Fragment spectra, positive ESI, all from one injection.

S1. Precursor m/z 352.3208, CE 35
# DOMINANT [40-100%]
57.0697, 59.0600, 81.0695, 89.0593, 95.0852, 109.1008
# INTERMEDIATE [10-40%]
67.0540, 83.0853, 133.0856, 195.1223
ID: Ion C22H42NO2+, likely [M+NH4]+ of C22H38O2; structure open. Confidence 0.71. The spectrum may be mixed. It comes off at 894 s.
Peak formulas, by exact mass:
- 109.1008 = C8H13+
- 95.0852 = C7H11+
- 83.0853 = C6H11+
- 81.0695 = C6H9+
- 67.0540 = C5H7+
- 57.0697 = C4H9+

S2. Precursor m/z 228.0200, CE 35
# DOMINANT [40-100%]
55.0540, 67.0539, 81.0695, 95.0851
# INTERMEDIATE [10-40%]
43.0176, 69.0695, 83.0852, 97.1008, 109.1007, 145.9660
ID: Unknown. The spectrum may be mixed. It comes off at 871 s.

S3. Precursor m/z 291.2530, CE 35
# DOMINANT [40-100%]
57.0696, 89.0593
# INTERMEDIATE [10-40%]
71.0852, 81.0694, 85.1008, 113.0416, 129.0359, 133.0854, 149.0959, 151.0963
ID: Likely 2-[2-(2-decoxyethoxy)ethoxy]ethanol, CCCCCCCCCCOCCOCCOCCO or a close isomer (C16H34O4, [M+H]+). Confidence 0.71. It comes off at 871 s.
Ranked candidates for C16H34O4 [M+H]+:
- 71% 2-[2-(2-decoxyethoxy)ethoxy]ethanol, CCCCCCCCCCOCCOCCOCCO
- 3% 2-[2-[2-(8-methylnonoxy)ethoxy]ethoxy]ethanol, CC(C)CCCCCCCOCCOCCOCCO
- 26% other
Peak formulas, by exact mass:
- 151.0963 = C6H15O4+
- 85.1008 = C6H13+
- 81.0694 = C6H9+
- 71.0852 = C5H11+
- 57.0696 = C4H9+

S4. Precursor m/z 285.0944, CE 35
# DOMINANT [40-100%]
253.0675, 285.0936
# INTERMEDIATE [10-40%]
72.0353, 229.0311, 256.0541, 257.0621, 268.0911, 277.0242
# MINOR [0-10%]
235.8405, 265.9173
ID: Mass differences fit C2H4 to 257.0621, CH4O to 253.0675, C4H8 to 229.0311. Candidate ion formulas, none certain: C17H17O2S+ (score 0.68, explains 62%); C11H18NaO7+ (score 0.26, explains 62%). Top candidate: [M+H]+ of C17H16O2S. Under C17H17O2S+: fragments: 257.0621 C15H13O2S+, 253.0675 C16H13OS+, 229.0311 C13H9O2S+. It comes off at 886 s.

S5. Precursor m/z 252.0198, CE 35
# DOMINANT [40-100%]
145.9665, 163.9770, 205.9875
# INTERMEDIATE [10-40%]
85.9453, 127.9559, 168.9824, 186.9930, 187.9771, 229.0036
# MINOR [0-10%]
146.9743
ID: Reads as inorganic or metal-containing ion. Confidence 0.80. It comes off at 896 s.

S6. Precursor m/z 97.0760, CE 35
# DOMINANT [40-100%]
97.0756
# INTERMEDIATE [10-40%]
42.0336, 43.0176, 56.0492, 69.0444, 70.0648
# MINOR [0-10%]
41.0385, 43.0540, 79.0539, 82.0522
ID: The ion is C5H9N2+. Confidence 1.00. It comes off at 880 s.
Peak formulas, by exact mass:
- 97.0756 = C5H9N2+ precursor
- 70.0648 = C4H8N+ (loss of HCN)
- 69.0444 = C3H5N2+ (loss of C2H4)
- 56.0492 = C3H6N+ (loss of C2H3N)
- 43.0540 = C3H7+ (loss of C2H2N2)
- 42.0336 = C2H4N+ (loss of C3H5N)
- 41.0385 = C3H5+ (loss of C2H4N2)

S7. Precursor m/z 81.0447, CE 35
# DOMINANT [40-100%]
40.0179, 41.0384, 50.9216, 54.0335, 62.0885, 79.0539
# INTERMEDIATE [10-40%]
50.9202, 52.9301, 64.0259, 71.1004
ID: Ion formula probably C4H5N2+. Some main peaks are unassigned, so the spectrum may be mixed. It comes off at 867 s.

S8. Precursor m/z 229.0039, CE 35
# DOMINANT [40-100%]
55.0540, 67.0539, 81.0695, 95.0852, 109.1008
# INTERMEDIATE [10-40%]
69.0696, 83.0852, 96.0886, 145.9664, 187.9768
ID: No annotation. It comes off at 860 s.

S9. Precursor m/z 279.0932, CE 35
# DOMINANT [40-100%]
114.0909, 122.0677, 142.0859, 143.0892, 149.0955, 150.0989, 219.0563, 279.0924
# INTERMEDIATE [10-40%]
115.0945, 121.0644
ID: Small ions: 142.0859 C7H12NO2+, 121.0644 C8H9O+, 114.0909 C6H12NO+. The spectrum may be mixed. It comes off at 886 s.

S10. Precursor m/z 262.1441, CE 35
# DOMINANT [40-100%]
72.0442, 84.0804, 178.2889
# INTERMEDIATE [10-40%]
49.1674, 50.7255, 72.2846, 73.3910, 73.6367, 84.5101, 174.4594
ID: Ion formula probably C15H20NO3+. This scan alone may not settle the call. Some main peaks are unassigned, so the spectrum may be mixed. It comes off at 867 s.

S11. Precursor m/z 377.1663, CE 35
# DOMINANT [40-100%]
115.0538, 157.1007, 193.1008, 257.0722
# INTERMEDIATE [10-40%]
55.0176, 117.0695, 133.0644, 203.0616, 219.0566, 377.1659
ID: Ion formula probably C24H26O2P+. It comes off at 877 s.

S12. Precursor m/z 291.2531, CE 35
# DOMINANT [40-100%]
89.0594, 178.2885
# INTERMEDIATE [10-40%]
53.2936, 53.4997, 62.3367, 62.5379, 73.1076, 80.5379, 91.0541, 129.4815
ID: Ion C16H35O4+, likely [M+H]+ of C16H34O4; structure open. Some main peaks are unassigned, so the spectrum may be mixed. It comes off at 900 s.

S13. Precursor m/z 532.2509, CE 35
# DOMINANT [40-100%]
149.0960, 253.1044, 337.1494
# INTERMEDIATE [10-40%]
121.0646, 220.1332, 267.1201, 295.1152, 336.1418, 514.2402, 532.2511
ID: Small ions: 149.0960 C10H13O+, 121.0646 C8H9O+. It comes off at 895 s.

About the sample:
Organism or sample type: Homo sapiens
Acquired on: Thermo Orbitrap Fusion Lumos Tribrid
This injection: clinical group: leukemia, short-term responder to CD19 CAR T therapy; treatment: CD19 CAR T cell therapy; method: HILIC positive; time: day 28 after CAR T infusion; material: bone marrow serum; outcome: Short term responders
Dataset: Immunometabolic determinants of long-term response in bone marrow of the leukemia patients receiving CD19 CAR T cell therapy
